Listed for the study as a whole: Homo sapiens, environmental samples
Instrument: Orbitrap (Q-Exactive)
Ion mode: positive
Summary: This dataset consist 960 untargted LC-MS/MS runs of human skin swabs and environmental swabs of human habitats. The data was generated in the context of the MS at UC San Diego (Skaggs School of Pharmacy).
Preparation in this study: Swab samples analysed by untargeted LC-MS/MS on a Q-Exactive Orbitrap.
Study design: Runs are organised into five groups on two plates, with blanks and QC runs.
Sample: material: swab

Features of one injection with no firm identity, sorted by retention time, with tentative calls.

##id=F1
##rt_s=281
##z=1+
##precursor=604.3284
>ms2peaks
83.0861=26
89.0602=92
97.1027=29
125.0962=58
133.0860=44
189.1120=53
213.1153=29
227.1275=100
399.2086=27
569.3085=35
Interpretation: By mass alone: 89.0602 C4H9O2+, 83.0861 C6H11+.

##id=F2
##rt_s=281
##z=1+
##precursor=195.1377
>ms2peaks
93.0703=20 C7H9+
95.0859=42 C7H11+
107.0859=22 C8H11+ loss of C4H8O2
109.1015=100 C8H13+ loss of C4H6O2
111.0807=43 C7H11O+ loss of C5H8O
125.0962=31
139.0754=29 C8H11O2+ loss of C4H8
149.1325=56 C11H17+ loss of CH2O2
167.1430=47 C11H19O+ loss of CO
195.1409=27
Interpretation: Likely formula C12H18O2 ([M+H]+, ion C12H19O2+). Confidence 0.88.

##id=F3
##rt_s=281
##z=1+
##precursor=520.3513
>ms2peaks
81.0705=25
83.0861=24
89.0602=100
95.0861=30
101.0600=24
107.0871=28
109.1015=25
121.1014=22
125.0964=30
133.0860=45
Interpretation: By mass alone: 121.1014 C9H13+, 109.1015 C8H13+, 101.0600 C5H9O2+, 95.0861 C7H11+, 89.0602 C4H9O2+, 83.0861 C6H11+, 81.0705 C6H9+.

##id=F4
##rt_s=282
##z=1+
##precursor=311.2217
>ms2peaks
81.0704=83 C6H9+
93.0703=73 C7H9+
95.0870=100
99.0455=73
107.0859=76 C8H11+
109.1015=78 C8H13+
125.0962=74
155.1066=77 C9H15O2+
293.2162=91
294.2477=70
Interpretation: Ion formula C18H31O4+; adduct and structure open. Class: Fatty Acyls. Confidence 1.00.

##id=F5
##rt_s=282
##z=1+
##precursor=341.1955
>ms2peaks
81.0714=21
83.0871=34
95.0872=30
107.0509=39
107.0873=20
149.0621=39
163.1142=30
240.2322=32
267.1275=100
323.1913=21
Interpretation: Best ion formula, uncertain: C18H29O6+. Another ion of the same compound would help confirm this. Much of the strong signal is not assigned to this ion.

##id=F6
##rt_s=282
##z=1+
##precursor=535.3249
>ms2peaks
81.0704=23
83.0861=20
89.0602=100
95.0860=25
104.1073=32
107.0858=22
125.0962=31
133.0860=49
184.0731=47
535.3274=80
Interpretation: By mass alone: 107.0858 C8H11+, 104.1073 C5H14NO+, 95.0860 C7H11+, 89.0602 C4H9O2+, 83.0861 C6H11+, 81.0704 C6H9+.

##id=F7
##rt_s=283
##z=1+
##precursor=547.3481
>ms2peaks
97.1016=65 C7H13+
107.0858=23 C8H11+
125.0962=100
143.1066=21 C8H15O2+
189.1120=75 C9H17O4+
227.1275=24 C12H19O4+
359.2425=22 C19H35O6+
369.2267=24 C20H33O6+
387.2374=49 C20H35O7+
547.3461=58 C28H51O10+ precursor
Interpretation: Likely formula C28H50O10 ([M+H]+, ion C28H51O10+). Confidence 0.85.

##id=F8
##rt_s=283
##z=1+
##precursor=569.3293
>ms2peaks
89.0602=20 C4H9O2+
97.1016=11 C7H13+
101.0601=18 C5H9O2+
107.0858=8 C8H11+
125.0962=18
133.0859=10
227.1310=10
381.2250=16 C19H34NaO6+
409.2193=18 C20H34NaO7+
569.3294=100 C28H50NaO10+ precursor
Interpretation: Best ion formula, uncertain: C28H50NaO10+.

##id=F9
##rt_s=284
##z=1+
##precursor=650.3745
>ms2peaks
89.0602=50 C4H9O2+
97.1016=28 C7H13+
125.0962=53
133.0860=23
189.1120=59 C9H17O4+
227.1275=100 C12H19O4+
397.2221=20 C21H33O7+
415.2320=26 C21H35O8+
427.2325=25 C22H35O8+
445.2428=38 C22H37O9+
Interpretation: Best ion formula, uncertain: C31H56NO13+.

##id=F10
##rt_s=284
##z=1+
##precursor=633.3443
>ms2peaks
87.0446=22 C4H7O2+
89.0602=96 C4H9O2+
97.1016=42 C7H13+
109.1014=24 C8H13+
125.0962=67
133.0860=50
189.1120=67 C9H17O4+
227.1275=100 C12H19O4+
427.2325=23 C22H35O8+
445.2425=27 C22H37O9+
Interpretation: Best ion formula, uncertain: C31H53O13+. Another ion of the same compound would help confirm this. Confidence 0.73.

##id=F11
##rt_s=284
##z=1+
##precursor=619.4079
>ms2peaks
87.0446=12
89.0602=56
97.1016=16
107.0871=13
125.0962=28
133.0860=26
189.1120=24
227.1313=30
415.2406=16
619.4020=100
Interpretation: By mass alone: 97.1016 C7H13+, 89.0602 C4H9O2+, 87.0446 C4H7O2+.

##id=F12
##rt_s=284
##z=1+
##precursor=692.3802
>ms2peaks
87.0446=22 C4H7O2+
89.0602=97 C4H9O2+
97.1016=33 C7H13+
107.0859=28 C8H11+
125.0962=58
133.0860=37
189.1148=52 C12H15NO+•
227.1274=100 C12H19O4+
415.2331=26 C21H35O8+
487.2537=28 C24H39O10+
Interpretation: Best ion formula, uncertain: C33H58NO14+. This scan alone may not settle the call. Confidence 0.68.

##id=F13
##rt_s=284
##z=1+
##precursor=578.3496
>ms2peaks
83.0861=18 C6H11+
87.0446=24 C4H7O2+
89.0602=100 C4H9O2+
95.0871=17
101.0601=17 C5H9O2+
107.0859=18 C8H11+
125.0963=27
133.0859=54
177.1145=17 C11H15NO+•
227.1272=19 C12H19O4+
Interpretation: Best ion formula, uncertain: C28H52NO11+.

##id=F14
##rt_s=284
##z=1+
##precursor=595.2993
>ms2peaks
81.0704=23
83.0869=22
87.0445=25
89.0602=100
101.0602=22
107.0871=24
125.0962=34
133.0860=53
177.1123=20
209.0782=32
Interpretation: By mass alone: 101.0602 C5H9O2+, 89.0602 C4H9O2+, 87.0445 C4H7O2+, 81.0704 C6H9+.

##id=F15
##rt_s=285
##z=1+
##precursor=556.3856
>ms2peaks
81.0705=21 C6H9+
89.0602=89
93.0704=24 C7H9+
95.0860=24 C7H11+
101.0601=100 C5H9O2+
107.0858=32 C8H11+
109.1015=21 C8H13+
125.0962=38
133.0860=40
227.1311=20 C15H17NO+•
Interpretation: Likely formula C30H50O8 ([M+NH4]+, ion C30H54NO8+). Another ion of the same compound would help confirm this. Confidence 0.72.

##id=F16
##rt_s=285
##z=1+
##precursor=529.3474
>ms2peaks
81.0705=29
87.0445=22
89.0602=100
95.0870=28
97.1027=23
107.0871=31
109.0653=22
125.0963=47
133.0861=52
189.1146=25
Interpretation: By mass alone: 109.0653 C7H9O+, 89.0602 C4H9O2+, 87.0445 C4H7O2+, 81.0705 C6H9+. Ranked ion formulas (unconfirmed): C27H49N2O8+ (score 0.15, explains 76%).

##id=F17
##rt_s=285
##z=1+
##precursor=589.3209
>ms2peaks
83.0861=33 C6H11+
97.1016=40 C7H13+
125.0962=61
153.0909=22 C9H13O2+
175.0965=27 C8H15O4+
189.1120=63 C9H17O4+
213.1120=44 C11H17O4+
227.1276=100 C12H19O4+
383.2060=33 C20H31O7+
401.2166=38 C20H33O8+
Interpretation: Best ion formula, uncertain: C29H49O12+.

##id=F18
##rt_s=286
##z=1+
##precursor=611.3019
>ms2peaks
89.0602=8 C4H9O2+
125.0962=7
133.0860=4
197.0783=8 C8H14NaO4+
211.0940=16 C9H16NaO4+
227.1275=9 C12H19O4+
423.1978=19 C20H32NaO8+
424.2014=5
437.2141=10 C21H34NaO8+
611.3026=100 C29H48NaO12+ precursor
Interpretation: Best ion formula, uncertain: C29H48NaO12+.

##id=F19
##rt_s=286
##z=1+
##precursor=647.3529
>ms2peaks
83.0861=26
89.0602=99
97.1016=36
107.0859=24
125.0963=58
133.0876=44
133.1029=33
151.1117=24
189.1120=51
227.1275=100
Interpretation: By mass alone: 107.0859 C8H11+, 97.1016 C7H13+, 89.0602 C4H9O2+, 83.0861 C6H11+.

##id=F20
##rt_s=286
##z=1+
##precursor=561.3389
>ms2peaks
83.0861=22 C6H11+
89.0602=84
95.0859=21 C7H11+
97.1016=20 C7H13+
107.0871=21
125.0963=43
133.0860=41
189.1124=29 C9H17O4+
227.1273=46 C12H19O4+
561.3392=100 C30H50NaO8+ precursor
Interpretation: Likely formula C30H50O8 ([M+Na]+, ion C30H50NaO8+). This scan alone may not settle the call. Confidence 0.75.

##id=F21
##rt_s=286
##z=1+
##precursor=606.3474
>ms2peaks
83.0861=23 C6H11+
97.1016=28 C7H13+
125.0962=45
189.1120=49 C9H17O4+
213.1119=47 C11H17O4+
227.1276=100 C12H19O4+
383.2059=38 C20H31O7+
401.2165=51 C20H33O8+
415.2322=25 C21H35O8+
553.3002=24 C29H45O10+ loss of 2 H2O + NH3
Interpretation: Best ion formula, uncertain: C29H52NO12+.

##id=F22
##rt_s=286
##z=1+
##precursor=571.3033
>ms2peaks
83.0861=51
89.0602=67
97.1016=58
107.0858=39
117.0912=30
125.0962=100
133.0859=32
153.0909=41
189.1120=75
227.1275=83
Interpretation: By mass alone: 117.0912 C6H13O2+, 107.0858 C8H11+, 97.1016 C7H13+, 89.0602 C4H9O2+, 83.0861 C6H11+.

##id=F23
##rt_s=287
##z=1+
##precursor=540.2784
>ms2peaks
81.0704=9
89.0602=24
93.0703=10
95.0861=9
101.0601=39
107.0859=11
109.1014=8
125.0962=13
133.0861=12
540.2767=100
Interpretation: By mass alone: 109.1014 C8H13+, 107.0859 C8H11+, 101.0601 C5H9O2+, 95.0861 C7H11+, 93.0703 C7H9+, 89.0602 C4H9O2+, 81.0704 C6H9+. Ranked ion formulas (unconfirmed): C27H42NO10+ (score 0.38, explains 92%).

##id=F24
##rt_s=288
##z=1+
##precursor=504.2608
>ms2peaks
81.0704=6 C6H9+
89.0602=5 C4H9O2+
95.0860=5 C7H11+
98.0604=4
109.1014=4
224.0221=6 C6H10NO6S+
242.0327=18 C6H12NO7S+
306.2789=100 C20H36NO+
307.2822=26
317.1721=5
Interpretation: Best ion formula, uncertain: C24H42NO8S+. Confidence 0.56.
Ranked candidates: CCCCCCCCCCCCCC=CC=CC(=O)NCCOC(=O)CC(C(=O)O)S(=O)(=O)O as [M+H]+ (0.20); CCCCCCC(O)CC=CCCCCCCCC(=O)NCCOC(=O)C(CC(=O)O)S(=O)(=O)O as [M+H-H2O]+ (0.03); none of these (0.77)

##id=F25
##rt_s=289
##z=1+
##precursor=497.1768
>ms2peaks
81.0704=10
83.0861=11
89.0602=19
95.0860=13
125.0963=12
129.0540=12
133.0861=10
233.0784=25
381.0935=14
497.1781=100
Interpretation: By mass alone: 95.0860 C7H11+, 89.0602 C4H9O2+, 83.0861 C6H11+, 81.0704 C6H9+. Ranked ion formulas (unconfirmed): C22H29N2O11+ (score 0.34, explains 96%). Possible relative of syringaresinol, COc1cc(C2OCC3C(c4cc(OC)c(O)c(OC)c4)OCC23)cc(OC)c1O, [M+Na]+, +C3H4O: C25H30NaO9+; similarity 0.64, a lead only.

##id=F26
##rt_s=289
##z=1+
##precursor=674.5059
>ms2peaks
89.0602=8 C4H9O2+
99.0808=6 C6H11O+
101.0965=5 C6H13O+
115.0756=16 C6H11O2+
117.0912=100 C6H13O2+
118.0945=7
175.1329=42 C9H19O3+
227.1273=7 C12H19O4+
233.1746=15 C12H25O4+
447.3462=5
Interpretation: Tentatively PPG (11), CC(O)COC(C)COC(C)COC(C)COC(C)COC(C)COC(C)COC(C)COC(C)COC(C)COC(C)CO (C33H68O12, [M+NH4]+). Class: Organooxygen compounds. Confidence 0.51.
Ranked candidates for C33H68O12 [M+NH4]+: PPG (11), CC(O)COC(C)COC(C)COC(C)COC(C)COC(C)COC(C)COC(C)COC(C)COC(C)COC(C)CO (0.51); none of these (0.49)

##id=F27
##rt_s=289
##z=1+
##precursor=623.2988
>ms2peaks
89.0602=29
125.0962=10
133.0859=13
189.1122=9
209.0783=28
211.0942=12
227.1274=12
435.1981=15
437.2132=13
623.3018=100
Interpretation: By mass alone: 89.0602 C4H9O2+.

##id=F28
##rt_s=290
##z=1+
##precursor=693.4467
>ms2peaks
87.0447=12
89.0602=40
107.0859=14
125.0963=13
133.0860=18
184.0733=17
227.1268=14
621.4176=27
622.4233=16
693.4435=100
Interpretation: By mass alone: 107.0859 C8H11+, 89.0602 C4H9O2+, 87.0447 C4H7O2+.

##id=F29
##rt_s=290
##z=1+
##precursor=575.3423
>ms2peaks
97.1016=65 C7H13+
125.0962=99
171.1014=23 C9H15O3+
189.1120=100 C9H17O4+
227.1275=86 C12H19O4+
245.1380=22 C12H21O5+
369.2267=41 C20H33O6+
387.2372=48 C20H35O7+
415.2321=26 C21H35O8+
539.3208=22 C29H47O9+ loss of 2 H2O
Interpretation: Best ion formula, uncertain: C29H51O11+.

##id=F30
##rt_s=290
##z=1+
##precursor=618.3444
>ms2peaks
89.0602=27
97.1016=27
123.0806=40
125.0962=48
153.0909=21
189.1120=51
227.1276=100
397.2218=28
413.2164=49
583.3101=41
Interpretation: Precursor loses H2O + NH3 to 583.3101. By mass alone: 97.1016 C7H13+, 89.0602 C4H9O2+.
